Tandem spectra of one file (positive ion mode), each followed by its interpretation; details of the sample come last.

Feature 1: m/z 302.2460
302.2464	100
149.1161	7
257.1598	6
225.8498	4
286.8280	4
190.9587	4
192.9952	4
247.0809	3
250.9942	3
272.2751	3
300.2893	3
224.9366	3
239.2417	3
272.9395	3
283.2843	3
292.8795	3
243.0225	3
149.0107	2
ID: The ion is C18H33NNaO+. This ion alone may not settle the call. RT 359 s.

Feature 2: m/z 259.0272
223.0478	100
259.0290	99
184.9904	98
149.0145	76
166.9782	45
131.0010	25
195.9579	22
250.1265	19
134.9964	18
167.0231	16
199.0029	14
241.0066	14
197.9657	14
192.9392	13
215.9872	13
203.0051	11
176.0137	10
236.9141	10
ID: Reads as metal adduct ion. RT 285 s.

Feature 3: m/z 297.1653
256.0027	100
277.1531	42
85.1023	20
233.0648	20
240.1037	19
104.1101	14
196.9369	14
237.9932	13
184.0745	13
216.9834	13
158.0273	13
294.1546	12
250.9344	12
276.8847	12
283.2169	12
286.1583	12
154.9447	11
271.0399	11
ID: No formula scored well. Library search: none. RT 266 s.

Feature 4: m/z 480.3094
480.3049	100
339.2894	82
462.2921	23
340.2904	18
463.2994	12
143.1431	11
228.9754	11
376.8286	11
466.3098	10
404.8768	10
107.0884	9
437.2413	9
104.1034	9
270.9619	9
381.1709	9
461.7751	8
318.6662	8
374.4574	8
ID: The ion is C23H47NO7P+. RT 278 s.

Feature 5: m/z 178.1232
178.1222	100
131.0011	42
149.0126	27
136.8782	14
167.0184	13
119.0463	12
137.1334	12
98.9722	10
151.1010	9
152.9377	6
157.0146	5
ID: Best ion formula, uncertain: C11H16NO+. A better scan would help confirm this. Much of the strong signal is not assigned to this ion. RT 260 s.

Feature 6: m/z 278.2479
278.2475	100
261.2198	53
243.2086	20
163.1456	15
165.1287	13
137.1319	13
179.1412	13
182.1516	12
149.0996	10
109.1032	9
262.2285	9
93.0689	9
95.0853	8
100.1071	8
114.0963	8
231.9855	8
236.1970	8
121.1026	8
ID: Best ion formula, uncertain: C18H32NO+. RT 316 s.

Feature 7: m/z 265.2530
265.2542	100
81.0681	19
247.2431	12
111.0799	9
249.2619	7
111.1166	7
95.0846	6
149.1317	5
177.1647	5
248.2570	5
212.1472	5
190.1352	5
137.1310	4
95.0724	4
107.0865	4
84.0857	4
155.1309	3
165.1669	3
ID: Low-mass fragments fit 149.1317 C11H17+, 111.1166 C8H15+, 95.0846 C7H11+. No formula scored well. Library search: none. RT 410 s.

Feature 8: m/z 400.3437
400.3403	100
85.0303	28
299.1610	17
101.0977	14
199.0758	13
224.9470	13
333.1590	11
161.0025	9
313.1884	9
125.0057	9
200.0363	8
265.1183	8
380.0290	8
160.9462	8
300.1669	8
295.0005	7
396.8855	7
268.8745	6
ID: Best ion formula, uncertain: C23H46NO4+. A better scan would help confirm this. RT 291 s.

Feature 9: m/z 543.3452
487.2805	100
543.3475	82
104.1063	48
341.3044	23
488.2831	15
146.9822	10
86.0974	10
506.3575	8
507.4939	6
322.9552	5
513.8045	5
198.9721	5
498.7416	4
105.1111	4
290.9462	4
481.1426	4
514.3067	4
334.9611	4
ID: Losses from the precursor: C4H8 to 487.2805. Low-mass fragments fit 104.1063 C5H14NO+. Commonly read as 104.1063 (choline), though other structures fit. No formula scored well. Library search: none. RT 328 s.

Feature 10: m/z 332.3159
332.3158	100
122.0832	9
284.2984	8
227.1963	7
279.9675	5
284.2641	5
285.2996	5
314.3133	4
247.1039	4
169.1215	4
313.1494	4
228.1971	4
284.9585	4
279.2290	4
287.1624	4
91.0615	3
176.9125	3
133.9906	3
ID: Best ion formula, uncertain: C19H42NO3+. A better scan would help confirm this. RT 240 s.

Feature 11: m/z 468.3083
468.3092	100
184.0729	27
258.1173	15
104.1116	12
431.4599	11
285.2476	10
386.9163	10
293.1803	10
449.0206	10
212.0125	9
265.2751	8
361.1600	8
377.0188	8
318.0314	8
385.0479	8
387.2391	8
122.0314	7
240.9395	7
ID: Best ion formula, uncertain: C22H47NO7P+. RT 221 s.

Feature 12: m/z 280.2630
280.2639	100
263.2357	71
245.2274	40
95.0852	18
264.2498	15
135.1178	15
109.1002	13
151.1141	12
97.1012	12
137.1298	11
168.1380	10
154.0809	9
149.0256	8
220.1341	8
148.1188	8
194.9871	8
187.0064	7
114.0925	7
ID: A weak lead: FA 18:2 amide, C18H33NO, [M+H]+. RT 380 s.

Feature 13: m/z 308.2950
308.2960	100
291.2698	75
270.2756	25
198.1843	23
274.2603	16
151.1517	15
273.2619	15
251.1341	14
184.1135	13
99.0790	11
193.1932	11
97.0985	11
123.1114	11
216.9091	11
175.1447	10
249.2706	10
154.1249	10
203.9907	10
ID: Best ion formula, uncertain: C20H38NO+. RT 432 s.

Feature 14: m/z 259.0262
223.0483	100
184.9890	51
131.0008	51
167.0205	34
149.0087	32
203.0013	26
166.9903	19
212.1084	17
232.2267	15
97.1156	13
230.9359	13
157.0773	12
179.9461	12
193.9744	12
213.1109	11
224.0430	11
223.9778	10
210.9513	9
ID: Best ion formula, uncertain: C13H8ClN2O2+. RT 227 s.

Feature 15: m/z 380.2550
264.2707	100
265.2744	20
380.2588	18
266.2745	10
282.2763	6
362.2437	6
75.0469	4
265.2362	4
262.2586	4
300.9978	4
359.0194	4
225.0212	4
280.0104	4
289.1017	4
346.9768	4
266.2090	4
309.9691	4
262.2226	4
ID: The ion is C18H39NO5P+. Much of the strong signal is not assigned to this ion. RT 220 s.

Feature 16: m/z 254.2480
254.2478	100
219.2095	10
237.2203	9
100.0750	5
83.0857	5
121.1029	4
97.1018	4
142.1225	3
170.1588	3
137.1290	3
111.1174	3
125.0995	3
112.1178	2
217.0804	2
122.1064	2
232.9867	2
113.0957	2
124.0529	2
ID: A weak lead: FA 16:1 amide, C16H31NO, [M+H]+. RT 331 s.

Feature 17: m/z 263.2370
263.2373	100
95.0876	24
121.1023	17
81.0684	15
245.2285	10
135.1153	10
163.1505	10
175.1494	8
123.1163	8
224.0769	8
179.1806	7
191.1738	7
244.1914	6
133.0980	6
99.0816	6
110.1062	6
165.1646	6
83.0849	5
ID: The ion is C18H31O+. RT 359 s.

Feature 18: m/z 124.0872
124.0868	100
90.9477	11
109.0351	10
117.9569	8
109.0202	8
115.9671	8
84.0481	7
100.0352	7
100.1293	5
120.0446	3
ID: Best ion formula, uncertain: C6H10N3+. A better scan would help confirm this. RT 393 s.

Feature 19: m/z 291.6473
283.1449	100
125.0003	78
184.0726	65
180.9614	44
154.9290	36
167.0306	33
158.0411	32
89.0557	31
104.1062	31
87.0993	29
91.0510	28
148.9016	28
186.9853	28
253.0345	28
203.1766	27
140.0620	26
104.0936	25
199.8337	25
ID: No formula scored well. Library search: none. RT 254 s.

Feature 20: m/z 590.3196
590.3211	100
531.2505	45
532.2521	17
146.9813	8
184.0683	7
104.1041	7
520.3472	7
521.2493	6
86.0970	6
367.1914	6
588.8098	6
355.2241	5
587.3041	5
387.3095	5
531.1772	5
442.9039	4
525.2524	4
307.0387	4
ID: Best ion formula, uncertain: C30H50NNaO7P+. RT 253 s.

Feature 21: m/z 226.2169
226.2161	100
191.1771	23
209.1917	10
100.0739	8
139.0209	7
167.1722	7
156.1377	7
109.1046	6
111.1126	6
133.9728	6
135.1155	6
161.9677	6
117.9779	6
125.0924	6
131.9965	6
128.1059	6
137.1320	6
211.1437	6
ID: Best ion formula, uncertain: C14H28NO+. RT 265 s.

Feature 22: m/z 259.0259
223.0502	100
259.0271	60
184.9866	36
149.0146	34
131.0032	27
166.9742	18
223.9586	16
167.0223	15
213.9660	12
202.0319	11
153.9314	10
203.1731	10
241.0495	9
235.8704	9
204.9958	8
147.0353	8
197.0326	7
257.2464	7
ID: Reads as metal adduct ion. RT 305 s.

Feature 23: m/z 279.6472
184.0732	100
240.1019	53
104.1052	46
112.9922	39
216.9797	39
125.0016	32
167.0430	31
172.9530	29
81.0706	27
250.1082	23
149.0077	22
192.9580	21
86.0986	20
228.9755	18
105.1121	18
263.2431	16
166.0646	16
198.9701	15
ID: No formula scored well. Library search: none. RT 249 s.

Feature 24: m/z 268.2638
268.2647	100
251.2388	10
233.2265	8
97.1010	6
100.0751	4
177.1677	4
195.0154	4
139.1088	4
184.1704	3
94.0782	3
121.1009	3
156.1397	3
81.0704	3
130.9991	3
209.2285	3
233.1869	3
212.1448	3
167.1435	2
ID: Losses from the precursor: H2O + NH3 to 233.2265. Low-mass fragments fit 97.1010 C7H13+, 81.0704 C6H9+. No formula scored well. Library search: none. RT 370 s.

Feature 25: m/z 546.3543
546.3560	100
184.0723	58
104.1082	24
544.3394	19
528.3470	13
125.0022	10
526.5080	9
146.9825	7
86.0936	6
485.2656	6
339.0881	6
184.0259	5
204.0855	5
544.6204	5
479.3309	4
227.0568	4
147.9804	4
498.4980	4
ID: The ion is C28H53NO7P+. A better scan would help confirm this. RT 271 s.

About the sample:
Organism: Mus musculus
MS platform: Bruker impact HD (Q-TOF)
Sample: time: embryonic day 15.5
Dataset: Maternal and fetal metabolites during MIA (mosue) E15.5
Keywords: pregnancy, microbiome, fetomaternal, E15.5
MassIVE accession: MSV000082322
